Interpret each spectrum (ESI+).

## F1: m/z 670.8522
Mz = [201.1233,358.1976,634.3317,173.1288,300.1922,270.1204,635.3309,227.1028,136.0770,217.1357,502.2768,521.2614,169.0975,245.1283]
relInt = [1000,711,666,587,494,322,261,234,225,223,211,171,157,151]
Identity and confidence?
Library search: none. No confident formula. Small ions: 173.1288 C8H17N2O2+, 169.0975 C8H13N2O2+. Elutes at 4.2 min.

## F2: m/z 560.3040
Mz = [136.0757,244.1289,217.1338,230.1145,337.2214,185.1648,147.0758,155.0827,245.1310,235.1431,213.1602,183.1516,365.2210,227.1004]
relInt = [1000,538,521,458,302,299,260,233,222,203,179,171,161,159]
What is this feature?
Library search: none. No confident formula. Small ions: 136.0757 C8H10NO+. Elutes at 4.3 min.

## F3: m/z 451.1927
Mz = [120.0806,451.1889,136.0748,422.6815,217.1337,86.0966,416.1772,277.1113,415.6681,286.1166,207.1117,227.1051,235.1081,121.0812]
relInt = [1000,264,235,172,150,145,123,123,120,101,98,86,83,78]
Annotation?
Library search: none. No confident formula. Small ions: 120.0806 C8H10N+, 86.0966 C5H12N+. Elutes at 4.4 min.

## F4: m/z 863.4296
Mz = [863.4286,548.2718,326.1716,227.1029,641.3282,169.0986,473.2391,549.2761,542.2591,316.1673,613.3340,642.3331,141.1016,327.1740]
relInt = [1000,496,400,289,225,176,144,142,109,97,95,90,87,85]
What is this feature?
Likely formula C43H58N8O11 ([M+H]+, ion C43H59N8O11+). A better scan would help confirm this. Elutes at 4.4 min.
Peak assignments: 141.1016 C7H13N2O+ | 227.1029 C10H15N2O4+ | 548.2718 C26H38N5O8+ | 641.3282 C32H45N6O8+ | 863.4286 C43H59N8O11+ (precursor)

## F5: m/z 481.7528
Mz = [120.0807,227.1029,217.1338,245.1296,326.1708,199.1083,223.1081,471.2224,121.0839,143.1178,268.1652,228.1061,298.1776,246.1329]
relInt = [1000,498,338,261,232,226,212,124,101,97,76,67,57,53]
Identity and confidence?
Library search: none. No confident formula. Small ions: 143.1178 C7H15N2O+, 120.0807 C8H10N+. Elutes at 4.5 min.

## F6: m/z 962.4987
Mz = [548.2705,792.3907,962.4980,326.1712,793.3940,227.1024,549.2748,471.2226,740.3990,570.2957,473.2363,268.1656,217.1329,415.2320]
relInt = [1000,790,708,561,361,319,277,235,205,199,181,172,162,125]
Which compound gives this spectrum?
Likely formula C48H67N9O12 ([M+H]+, ion C48H68N9O12+). Elutes at 4.6 min.
Peak assignments: 217.1329 C13H17N2O+ | 227.1024 C10H15N2O4+ | 268.1656 C13H22N3O3+ | 415.2320 C21H35O8+ | 473.2363 C19H33N6O8+ | 962.4980 C48H68N9O12+ (precursor)
Candidates for C48H67N9O12 [M+H]+, with the chance of each: CC(NC(=O)C(N)C(C)C)C(=O)N1CCCC1C(=O)NC(Cc1ccccc1)C(=O)N1CCCC1C(=O)NC(CCC(=O)O)C(=O)NC(C(=O)NC(Cc1ccccc1)C(=O)NCC(=O)O)C(C)C (in silico), p=14% | other, p=86%

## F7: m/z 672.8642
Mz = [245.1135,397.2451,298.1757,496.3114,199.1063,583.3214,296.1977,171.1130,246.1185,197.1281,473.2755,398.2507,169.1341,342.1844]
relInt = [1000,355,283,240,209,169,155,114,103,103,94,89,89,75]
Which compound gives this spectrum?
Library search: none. No confident formula. Small ions: 171.1130 C8H15N2O2+, 169.1341 C9H17N2O+. Elutes at 4.7 min.

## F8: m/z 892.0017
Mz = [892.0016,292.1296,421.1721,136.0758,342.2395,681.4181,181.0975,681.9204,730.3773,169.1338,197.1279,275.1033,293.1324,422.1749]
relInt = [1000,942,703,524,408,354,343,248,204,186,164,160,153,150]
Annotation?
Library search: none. No confident formula. Small ions: 169.1338 C9H17N2O+, 136.0758 C8H10NO+. Elutes at 4.8 min.

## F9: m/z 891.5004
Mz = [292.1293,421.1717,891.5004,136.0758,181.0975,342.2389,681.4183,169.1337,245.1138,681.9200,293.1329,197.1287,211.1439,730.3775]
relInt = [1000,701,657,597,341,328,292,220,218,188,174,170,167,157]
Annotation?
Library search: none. No confident formula. Small ions: 169.1337 C9H17N2O+, 136.0758 C8H10NO+. Elutes at 4.8 min.

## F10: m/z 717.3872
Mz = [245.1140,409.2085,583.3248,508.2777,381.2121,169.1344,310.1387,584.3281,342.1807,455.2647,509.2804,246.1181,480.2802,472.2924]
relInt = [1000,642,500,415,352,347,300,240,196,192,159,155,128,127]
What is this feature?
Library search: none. No confident formula. Elutes at 4.9 min.

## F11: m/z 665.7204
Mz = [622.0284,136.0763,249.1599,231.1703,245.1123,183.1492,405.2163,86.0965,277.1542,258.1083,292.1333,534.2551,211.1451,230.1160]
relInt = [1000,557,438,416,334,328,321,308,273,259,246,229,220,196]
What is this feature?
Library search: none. No confident formula. Small ions: 136.0763 C8H10NO+, 86.0965 C5H12N+. Elutes at 5.0 min.

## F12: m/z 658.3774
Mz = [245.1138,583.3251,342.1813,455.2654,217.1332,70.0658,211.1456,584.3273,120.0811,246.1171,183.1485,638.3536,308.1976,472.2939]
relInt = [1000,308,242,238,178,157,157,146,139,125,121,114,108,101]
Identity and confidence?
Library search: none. No confident formula. Small ions: 120.0811 C8H10N+. Elutes at 5.0 min.

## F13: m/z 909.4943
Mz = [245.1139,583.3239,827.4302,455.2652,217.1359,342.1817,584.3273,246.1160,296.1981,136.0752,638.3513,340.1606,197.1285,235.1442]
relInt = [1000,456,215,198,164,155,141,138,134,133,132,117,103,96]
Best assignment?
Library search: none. No confident formula. Elutes at 5.0 min.

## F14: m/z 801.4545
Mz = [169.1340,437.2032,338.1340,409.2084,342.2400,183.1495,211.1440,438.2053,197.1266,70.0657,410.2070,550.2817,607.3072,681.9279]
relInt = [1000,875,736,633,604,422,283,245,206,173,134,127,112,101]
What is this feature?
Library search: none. No confident formula. Small ions: 169.1340 C9H17N2O+, 70.0657 C4H8N+. Elutes at 5.1 min.

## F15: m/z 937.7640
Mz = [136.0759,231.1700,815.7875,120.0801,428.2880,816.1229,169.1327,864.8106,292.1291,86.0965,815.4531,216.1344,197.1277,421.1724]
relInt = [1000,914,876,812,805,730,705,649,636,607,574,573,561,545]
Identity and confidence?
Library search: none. No confident formula. Small ions: 136.0759 C8H10NO+, 86.0965 C5H12N+. Elutes at 5.1 min.

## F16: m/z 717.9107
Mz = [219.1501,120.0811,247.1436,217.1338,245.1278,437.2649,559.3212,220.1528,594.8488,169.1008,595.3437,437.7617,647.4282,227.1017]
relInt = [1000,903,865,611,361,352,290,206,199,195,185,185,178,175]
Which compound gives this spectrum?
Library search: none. No confident formula. Small ions: 169.1008 C13H13+, 120.0811 C8H10N+. Elutes at 5.2 min.

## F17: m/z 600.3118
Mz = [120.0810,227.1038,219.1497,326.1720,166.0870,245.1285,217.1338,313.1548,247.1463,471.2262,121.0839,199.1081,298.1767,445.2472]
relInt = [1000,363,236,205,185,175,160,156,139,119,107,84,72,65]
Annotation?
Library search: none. No confident formula. Small ions: 120.0810 C8H10N+. Elutes at 5.3 min.

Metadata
Source given for the study: food fermentation metagenome
Instrument: maXis
Preparation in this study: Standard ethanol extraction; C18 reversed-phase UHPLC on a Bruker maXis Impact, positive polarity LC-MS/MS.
Extract: ethanol
Food category: Cheese_cow_hard
Method: C18 RP-UHPLC, positive, maXis Impact
Material: cheddar cheese
Project: GFOP - Food - Plate7 cheese
Keywords: Global FoodOmics Food cheese untargeted
